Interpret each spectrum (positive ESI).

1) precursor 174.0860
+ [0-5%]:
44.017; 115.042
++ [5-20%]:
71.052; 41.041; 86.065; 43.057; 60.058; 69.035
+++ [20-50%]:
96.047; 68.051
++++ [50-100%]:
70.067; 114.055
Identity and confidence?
Peaks explained: 114.055 C5H8NO2+, 70.067 C4H8N+. C6H12N3O3+; most likely C6H11N3O3 as [M+H]+. No structure assigned. Likely class: Carboxylic acids and derivatives. Confidence 0.86. Retention time: 5.7 min.
Candidates for C6H11N3O3 [M+H]+, with the chance of each: 2-oxoarginine, N=C(N)NCCCC(=O)C(=O)O: 0.30 | 5-(hydrazinylmethylideneamino)-2-oxopentanoic acid, NN=CNCCCC(=O)C(=O)O: 0.04 | none of these: 0.66

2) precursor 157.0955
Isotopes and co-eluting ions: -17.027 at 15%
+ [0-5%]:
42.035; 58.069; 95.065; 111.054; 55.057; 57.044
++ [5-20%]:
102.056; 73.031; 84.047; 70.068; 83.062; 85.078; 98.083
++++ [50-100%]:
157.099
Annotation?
Neutral losses: C2H6O to 111.054. Small ions: 83.062 C4H7N2+, 57.044 C2H5N2+. Formula: undetermined. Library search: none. Retention time: 5.7 min.

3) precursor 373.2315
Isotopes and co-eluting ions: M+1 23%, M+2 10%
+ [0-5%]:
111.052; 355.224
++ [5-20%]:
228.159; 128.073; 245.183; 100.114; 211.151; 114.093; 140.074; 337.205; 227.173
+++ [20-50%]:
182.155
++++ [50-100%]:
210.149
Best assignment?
C18H33N2O6+; most likely C18H32N2O6 as [M+H]+. No structure assigned. A better scan would help confirm this. Confidence 0.93. Retention time: 5.7 min.
Candidates for C18H32N2O6 [M+H]+, with the chance of each: O=C(O)CCCCCNC(=O)CCCCC(=O)NCCCCCC(=O)O: 0.16 | O=C(O)CCCCCNC(=O)CCCCCNC(=O)CCCCC(=O)O (in silico): 0.14 | none of these: 0.70

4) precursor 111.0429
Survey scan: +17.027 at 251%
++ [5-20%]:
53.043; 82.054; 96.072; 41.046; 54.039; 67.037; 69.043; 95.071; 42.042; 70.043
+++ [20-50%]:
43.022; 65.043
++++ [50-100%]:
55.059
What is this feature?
Tentative composition C6H7O2+. May be an in-source fragment. Some main peaks are unassigned, so the spectrum may be mixed. Retention time: 5.7 min.

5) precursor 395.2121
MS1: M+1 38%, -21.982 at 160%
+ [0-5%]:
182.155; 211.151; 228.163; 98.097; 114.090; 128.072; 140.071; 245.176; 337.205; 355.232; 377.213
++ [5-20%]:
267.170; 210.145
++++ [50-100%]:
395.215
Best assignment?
Likely O=C(O)CCCCC(=O)NCCCCCCNC(=O)CCCCC(=O)O (C18H32N2O6, [M+Na]+). Another ion of the same compound would help confirm this. Confidence 0.73. Retention time: 5.7 min.

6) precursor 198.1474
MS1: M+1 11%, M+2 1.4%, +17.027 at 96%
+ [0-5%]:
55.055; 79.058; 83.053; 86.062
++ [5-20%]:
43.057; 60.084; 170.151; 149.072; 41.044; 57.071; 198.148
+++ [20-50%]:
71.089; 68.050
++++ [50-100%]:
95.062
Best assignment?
The ion is C11H20NO2+. Another ion of the same compound would help confirm this. Some main peaks are unassigned, so the spectrum may be mixed. Retention time: 5.7 min.

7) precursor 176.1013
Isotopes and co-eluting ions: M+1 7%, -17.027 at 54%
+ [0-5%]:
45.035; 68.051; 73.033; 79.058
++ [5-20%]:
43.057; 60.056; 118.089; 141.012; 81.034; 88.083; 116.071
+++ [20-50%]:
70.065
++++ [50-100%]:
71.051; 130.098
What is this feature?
Neutral losses: CH2O2 to 130.098. Peaks explained: 130.098 C5H12N3O+, 118.089 C5H12NO2+, 71.051 C4H7O+, 70.065 C4H8N+. C6H14N3O3+; most likely C6H13N3O3 as [M+H]+. No structure assigned. Confidence 0.81. Retention time: 5.7 min.

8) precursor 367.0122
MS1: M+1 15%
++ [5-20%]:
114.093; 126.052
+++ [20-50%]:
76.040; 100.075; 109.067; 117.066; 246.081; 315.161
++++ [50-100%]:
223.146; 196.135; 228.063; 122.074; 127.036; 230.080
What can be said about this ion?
Small ions: 109.067 C7H9O+, 76.040 C2H6NO2+. Formula: undetermined. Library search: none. Retention time: 5.7 min.

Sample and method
Sample origin: Haliotis discus hannai
Mass spectrometer: ABI Sciex 5600 TripleTOF
Treatment: 31 °C acute heat for 3 hours
Material: hepatopancreas
Method: positive ion mode, HILIC
Acclimation: 30 °C for 62 days
Sample metadata: chromatography: HILIC; Acquity UPLC BEH Amide (100 x 2.1mm, 1.7µm); heat exposure: group H exposure to 31°C for 3hours
Project: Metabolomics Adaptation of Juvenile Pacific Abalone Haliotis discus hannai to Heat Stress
